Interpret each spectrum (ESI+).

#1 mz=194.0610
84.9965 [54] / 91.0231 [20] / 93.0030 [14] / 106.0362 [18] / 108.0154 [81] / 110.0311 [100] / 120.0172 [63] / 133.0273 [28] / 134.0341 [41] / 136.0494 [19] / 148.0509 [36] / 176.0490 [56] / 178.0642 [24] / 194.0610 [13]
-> Precursor loses H2O to 176.0490. RT 41 s.

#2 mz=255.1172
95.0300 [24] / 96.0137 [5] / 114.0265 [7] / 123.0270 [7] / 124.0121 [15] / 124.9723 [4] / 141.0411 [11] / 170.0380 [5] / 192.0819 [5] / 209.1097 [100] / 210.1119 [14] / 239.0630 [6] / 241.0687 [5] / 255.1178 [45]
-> Formula candidates: C12H19N2O2S+ 0.10. RT 65 s.

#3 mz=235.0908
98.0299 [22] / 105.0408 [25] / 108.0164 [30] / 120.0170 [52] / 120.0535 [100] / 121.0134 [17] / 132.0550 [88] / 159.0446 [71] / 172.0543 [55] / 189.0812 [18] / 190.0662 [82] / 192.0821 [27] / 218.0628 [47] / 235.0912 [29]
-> Precursor loses NH3 to 218.0628. RT 58 s.

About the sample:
Species: Chlorophyllum olivieri
Acquired on: impact HD
Material: mushroom fruiting body tissue
Extract: methanol
Setting: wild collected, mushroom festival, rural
Data set: Mount Pisgah Mushrooms 2019 Samples
MassIVE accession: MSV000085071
